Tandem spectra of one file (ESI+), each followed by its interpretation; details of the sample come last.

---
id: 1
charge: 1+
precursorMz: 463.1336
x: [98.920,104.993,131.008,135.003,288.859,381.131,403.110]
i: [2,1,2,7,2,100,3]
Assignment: Candidate ion formulas, none certain: C23H22F2KN4O2+ (87% of fragment height). Elutes at 0.3 min. Energy setting: 30.

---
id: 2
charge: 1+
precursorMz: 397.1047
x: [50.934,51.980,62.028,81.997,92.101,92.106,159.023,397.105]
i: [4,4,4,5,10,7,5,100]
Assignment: Ion formula probably C20H22KO6+. Another ion of the same compound would help confirm this. Elutes at 0.3 min. Energy setting: 30.

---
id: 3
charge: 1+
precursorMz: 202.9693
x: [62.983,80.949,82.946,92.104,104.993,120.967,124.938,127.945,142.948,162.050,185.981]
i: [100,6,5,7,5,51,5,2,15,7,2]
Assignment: Reads as inorganic or metal-containing ion. Estimated probability 0.80. Elutes at 0.3 min. Energy setting: 30.

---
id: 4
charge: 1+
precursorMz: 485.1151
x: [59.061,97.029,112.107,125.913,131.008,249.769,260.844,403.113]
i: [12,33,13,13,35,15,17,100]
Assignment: By mass alone: 97.029 C5H5O2+, 59.061 C2H7N2+. Elutes at 0.4 min. Energy setting: 30.

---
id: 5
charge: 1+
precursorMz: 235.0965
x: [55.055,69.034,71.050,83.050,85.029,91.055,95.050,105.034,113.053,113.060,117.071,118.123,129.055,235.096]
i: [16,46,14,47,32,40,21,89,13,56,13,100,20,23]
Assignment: The ion is C13H15O4+. Estimated probability 0.92. Elutes at 0.3 min. Energy setting: 30.
Structure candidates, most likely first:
10-phenyl-3,6,9,11-tetraoxatricyclo[5.4.0.02,4]undecane, c1ccc(C2OCC3OCC4OC4C3O2)cc1 as [M+H]+, p=12%
2-phenyl-4,4a,8,8a-tetrahydropyrano[3,2-d][1,3]dioxin-8-ol, OC1C=COC2COC(c3ccccc3)OC12 as [M+H]+, p=7%
OC1COC=CC2OC(c3ccccc3)OC12 as [M+H]+, p=6%
2-phenyl-4,4a,8,8a-tetrahydropyrano[3,2-d][1,3]dioxin-7-one, O=C1COC2COC(c3ccccc3)OC2C1 as [M+H]+, p=4%
OC1CC(O)C2OC(c3ccccc3)OCC2O1 as [M+H-H2O]+ (in silico), p=4%
not listed, p=67%
Peak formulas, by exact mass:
m/z 55.055 C4H7+
m/z 69.034 C4H5O+
m/z 71.050 C4H7O+
m/z 83.050 C5H7O+
m/z 85.029 C4H5O2+
m/z 91.055 C7H7+
m/z 95.050 C6H7O+
m/z 105.034 C7H5O+
m/z 113.060 C6H9O2+
m/z 117.071 C9H9+
m/z 129.055 C6H9O3+
m/z 235.096 precursor

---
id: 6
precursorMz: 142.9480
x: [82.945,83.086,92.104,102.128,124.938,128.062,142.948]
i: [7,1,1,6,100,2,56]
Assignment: Neutral losses: H2O to 124.938. Elutes at 0.3 min. Energy setting: 30.

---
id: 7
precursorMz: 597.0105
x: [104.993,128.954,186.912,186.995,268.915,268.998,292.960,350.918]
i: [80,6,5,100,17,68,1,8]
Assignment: Probably not a sample metabolite as such: salt cluster ion, C14H21O14Na8+. Estimated probability 0.92. Elutes at 0.3 min. Energy setting: 30.

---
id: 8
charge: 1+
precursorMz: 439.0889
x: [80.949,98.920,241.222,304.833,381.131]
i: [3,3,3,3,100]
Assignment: Unassigned. Elutes at 0.3 min. Energy setting: 30.

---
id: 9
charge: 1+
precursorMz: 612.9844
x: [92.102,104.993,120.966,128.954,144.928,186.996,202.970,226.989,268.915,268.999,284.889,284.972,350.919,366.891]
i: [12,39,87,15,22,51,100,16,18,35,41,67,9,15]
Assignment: Reads as inorganic or metal-containing ion. Estimated probability 0.80. Elutes at 0.3 min. Energy setting: 30.

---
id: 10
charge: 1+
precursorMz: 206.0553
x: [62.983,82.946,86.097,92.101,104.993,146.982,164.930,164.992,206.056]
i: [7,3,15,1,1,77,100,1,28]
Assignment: The ion is C5H14NNaO4P+. Elutes at 0.3 min. Energy setting: 30.

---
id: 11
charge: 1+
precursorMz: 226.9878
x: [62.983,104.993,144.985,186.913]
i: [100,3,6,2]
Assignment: Probably not a sample metabolite as such: salt cluster ion, C4H7O5Na4+. Estimated probability 0.97. Elutes at 0.3 min. Energy setting: 30.

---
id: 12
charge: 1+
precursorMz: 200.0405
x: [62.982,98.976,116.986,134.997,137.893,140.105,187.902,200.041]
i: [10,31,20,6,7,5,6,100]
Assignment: Reads as inorganic or metal-containing ion. Estimated probability 0.80. Elutes at 0.3 min. Energy setting: 30.

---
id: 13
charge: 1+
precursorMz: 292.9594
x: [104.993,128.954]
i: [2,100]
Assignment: Reads as inorganic or metal-containing ion. A better scan would help confirm this. Estimated probability 0.78. Elutes at 0.3 min. Energy setting: 30.

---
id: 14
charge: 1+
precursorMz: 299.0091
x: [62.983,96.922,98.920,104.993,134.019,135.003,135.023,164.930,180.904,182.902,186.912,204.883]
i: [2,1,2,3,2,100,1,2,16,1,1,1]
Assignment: Candidate ion formulas, none certain: C7H12N2O7PS+ (53% of fragment height). Elutes at 0.3 min. Energy setting: 30.

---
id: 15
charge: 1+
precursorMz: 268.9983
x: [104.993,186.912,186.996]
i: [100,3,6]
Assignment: Probably not a sample metabolite as such: salt cluster ion, C6H9O6Na4+. Estimated probability 0.97. Elutes at 0.4 min. Energy setting: 30.

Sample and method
Organism or sample type: Homo sapiens
Instrument: Thermo Q Exactive Orbitrap
This injection: method: positive ion mode, C18 reversed phase; material: melanoma cells; extract: methanol; strain: A375; chromatography: Reversed phase; Phenomenex Kinetex C18 (30 x 2.1mm,1.7 um)
Dataset: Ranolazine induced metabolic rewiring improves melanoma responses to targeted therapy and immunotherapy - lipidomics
